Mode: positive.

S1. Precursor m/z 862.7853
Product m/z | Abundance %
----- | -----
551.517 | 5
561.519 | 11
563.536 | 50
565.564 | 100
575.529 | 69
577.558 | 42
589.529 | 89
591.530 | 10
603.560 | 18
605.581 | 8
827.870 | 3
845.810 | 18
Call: Ion formula C54H104NO6+; adduct and structure open. Class: Glycerolipids. Confidence 1.00. RT = 1687 s.
Assigned peaks: 575.529 C37H69NO3+•; 577.558 C38H73O3+; 603.560 C39H73NO3+•

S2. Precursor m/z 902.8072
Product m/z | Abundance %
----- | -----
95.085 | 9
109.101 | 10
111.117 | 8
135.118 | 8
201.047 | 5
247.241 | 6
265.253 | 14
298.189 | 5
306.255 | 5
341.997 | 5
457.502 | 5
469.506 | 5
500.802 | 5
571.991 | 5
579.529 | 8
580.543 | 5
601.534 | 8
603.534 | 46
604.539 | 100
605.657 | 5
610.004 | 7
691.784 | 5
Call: Ion formula C57H106NO6+; adduct and structure open. The selected precursor is its M+2 isotope peak. RT = 1685 s

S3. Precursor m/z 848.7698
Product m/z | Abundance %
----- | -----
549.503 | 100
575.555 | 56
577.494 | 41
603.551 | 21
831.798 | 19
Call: Best ion formula, uncertain: C53H102NO6+. Some main peaks are unassigned, so the spectrum may be mixed. RT = 1660 s

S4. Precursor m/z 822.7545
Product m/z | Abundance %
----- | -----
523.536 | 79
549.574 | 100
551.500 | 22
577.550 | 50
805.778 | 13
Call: Ion formula C51H100NO6+; adduct and structure open. This scan alone may not settle the call. RT = 1661 s

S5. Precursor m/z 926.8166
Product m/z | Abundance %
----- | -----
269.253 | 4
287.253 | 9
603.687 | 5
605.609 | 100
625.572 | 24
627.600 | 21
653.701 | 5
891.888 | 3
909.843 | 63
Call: Ion formula C59H108NO6+; adduct and structure open. This scan alone may not settle the call. RT = 1686 s

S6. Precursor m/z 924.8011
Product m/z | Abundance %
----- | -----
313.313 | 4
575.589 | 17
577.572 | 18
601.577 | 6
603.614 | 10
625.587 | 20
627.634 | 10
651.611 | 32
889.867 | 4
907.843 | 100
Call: Ion formula C59H106NO6+; adduct and structure open. This scan alone may not settle the call. RT = 1654 s

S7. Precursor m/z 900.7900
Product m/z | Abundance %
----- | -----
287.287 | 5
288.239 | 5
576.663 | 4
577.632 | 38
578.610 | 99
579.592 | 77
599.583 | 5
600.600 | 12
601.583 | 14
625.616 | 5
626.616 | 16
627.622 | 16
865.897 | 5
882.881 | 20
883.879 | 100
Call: Best ion formula, uncertain: C57H104NO6+. The selected precursor is its M+2 isotope peak. RT = 1659 s

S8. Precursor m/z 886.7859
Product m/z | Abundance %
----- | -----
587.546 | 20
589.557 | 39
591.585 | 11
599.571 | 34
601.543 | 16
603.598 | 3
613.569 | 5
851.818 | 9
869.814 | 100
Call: Ion formula C56H104NO6+; adduct and structure open. This scan alone may not settle the call. RT = 1659 s

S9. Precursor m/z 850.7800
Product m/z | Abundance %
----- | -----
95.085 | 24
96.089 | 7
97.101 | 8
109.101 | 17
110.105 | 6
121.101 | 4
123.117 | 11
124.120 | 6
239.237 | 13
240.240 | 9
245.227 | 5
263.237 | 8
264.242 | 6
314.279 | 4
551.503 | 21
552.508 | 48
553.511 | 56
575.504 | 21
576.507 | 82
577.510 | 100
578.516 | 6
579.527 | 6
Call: Best ion formula, uncertain: C53H102NO6+. The selected precursor is its M+2 isotope peak. RT = 1672 s

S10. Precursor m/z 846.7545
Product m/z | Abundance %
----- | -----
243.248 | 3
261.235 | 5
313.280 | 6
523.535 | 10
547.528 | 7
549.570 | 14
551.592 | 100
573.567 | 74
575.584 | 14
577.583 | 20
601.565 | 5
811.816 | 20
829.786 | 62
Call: Ion formula C53H100NO6+; adduct and structure open. This scan alone may not settle the call. RT = 1652 s

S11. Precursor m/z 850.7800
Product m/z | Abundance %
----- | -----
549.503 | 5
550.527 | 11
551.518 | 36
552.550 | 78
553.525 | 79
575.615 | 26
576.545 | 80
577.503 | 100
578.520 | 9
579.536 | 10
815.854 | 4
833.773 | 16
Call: Best ion formula, uncertain: C53H102NO6+. The selected precursor is its M+2 isotope peak. RT = 1672 s

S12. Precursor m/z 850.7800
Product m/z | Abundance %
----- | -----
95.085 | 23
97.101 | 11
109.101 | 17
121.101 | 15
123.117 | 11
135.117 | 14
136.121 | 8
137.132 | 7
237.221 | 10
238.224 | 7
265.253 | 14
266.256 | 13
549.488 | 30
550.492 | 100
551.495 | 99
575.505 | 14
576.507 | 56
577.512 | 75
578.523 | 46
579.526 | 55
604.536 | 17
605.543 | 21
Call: Best ion formula, uncertain: C53H102NO6+. The selected precursor is its M+2 isotope peak. RT = 1662 s

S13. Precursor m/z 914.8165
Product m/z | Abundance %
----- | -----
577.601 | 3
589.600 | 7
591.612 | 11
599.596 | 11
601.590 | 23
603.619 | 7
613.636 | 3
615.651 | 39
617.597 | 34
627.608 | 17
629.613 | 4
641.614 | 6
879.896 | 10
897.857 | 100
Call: Best ion formula, uncertain: C58H108NO6+. RT = 1685 s

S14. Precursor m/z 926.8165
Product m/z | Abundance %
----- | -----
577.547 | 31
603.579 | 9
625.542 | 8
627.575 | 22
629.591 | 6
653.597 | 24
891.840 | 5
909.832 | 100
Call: Best ion formula, uncertain: C59H108NO6+. Some main peaks are unassigned, so the spectrum may be mixed. RT = 1678 s

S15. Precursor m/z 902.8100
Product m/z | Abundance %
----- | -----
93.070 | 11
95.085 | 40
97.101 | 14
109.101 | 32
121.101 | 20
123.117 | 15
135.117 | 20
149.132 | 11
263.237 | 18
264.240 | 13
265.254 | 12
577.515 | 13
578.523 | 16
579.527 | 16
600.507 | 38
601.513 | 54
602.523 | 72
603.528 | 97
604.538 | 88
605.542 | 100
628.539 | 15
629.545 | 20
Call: Ion formula C57H106NO6+; adduct and structure open. The selected precursor is its M+2 isotope peak. RT = 1674 s

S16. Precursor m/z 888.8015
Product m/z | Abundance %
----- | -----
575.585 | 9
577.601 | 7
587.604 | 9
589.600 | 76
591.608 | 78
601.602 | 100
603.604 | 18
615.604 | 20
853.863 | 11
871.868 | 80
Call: Best ion formula, uncertain: C56H106NO6+. RT = 1687 s

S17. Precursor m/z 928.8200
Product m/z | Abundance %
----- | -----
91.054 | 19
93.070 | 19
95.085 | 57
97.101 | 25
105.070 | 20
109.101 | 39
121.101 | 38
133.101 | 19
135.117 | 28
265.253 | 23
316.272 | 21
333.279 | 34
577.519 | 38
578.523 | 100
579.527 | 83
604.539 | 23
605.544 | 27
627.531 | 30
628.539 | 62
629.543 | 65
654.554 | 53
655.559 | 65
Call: Ion formula C59H108NO6+; adduct and structure open. The selected precursor is its M+2 isotope peak. RT = 1680 s

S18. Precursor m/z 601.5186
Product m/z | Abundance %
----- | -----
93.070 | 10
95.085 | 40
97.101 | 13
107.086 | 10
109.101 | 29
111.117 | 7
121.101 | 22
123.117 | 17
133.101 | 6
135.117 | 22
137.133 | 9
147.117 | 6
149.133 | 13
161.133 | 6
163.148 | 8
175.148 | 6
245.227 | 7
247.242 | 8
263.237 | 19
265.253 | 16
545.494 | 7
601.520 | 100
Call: Best ion formula, uncertain: C39H69O4+. Confidence 0.85. RT = 1664 s.
Assigned peaks: 93.070 C7H9+; 95.085 C7H11+; 97.101 C7H13+; 107.086 C8H11+; 109.101 C8H13+; 111.117 C8H15+; 121.101 C9H13+; 123.117 C9H15+; 133.101 C10H13+; 135.117 C10H15+; 137.133 C10H17+; 147.117 C11H15+; 149.133 C11H17+; 161.133 C12H17+; 163.148 C12H19+; 175.148 C13H19+; 245.227 C18H29+; 247.242 C18H31+; 263.237 C18H31O+; 265.253 C18H33O+; 545.494 C36H65O3+; 601.520 C39H69O4+ (precursor)

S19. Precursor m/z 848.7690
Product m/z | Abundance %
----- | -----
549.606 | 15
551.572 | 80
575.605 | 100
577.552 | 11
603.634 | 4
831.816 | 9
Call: Ion formula C53H102NO6+; adduct and structure open. This scan alone may not settle the call. RT = 1670 s

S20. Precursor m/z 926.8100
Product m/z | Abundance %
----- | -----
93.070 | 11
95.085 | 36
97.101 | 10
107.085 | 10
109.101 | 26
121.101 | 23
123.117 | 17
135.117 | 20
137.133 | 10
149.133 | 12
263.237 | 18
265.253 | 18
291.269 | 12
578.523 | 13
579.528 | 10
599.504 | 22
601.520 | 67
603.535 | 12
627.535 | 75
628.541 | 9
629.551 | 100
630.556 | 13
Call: Best ion formula, uncertain: C59H106NO6+. RT = 1668 s

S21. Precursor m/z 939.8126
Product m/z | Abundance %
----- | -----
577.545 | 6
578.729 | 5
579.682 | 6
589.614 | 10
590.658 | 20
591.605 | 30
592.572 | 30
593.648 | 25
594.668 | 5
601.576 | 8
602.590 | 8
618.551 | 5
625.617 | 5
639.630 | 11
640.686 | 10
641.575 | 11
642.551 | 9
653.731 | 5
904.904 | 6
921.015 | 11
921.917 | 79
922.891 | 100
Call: Best ion formula, uncertain: C59H107N2O6+. This ion alone may not settle the call. RT = 1657 s

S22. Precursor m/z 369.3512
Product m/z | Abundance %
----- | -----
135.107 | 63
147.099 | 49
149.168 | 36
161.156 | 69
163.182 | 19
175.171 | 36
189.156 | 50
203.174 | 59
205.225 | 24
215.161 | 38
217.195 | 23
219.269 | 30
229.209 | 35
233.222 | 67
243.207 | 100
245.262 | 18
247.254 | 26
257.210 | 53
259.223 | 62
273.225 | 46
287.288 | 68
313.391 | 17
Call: Best ion formula, uncertain: C27H45+. This scan alone may not settle the call. Some main peaks are unassigned, so the spectrum may be mixed. RT = 1676 s

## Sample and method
Source: Homo sapiens
Instrument: LTQ Velos ETD
Clinical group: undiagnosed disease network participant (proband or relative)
Material: blood plasma
Method: LC-MS/MS lipidomics, positive mode
Dataset: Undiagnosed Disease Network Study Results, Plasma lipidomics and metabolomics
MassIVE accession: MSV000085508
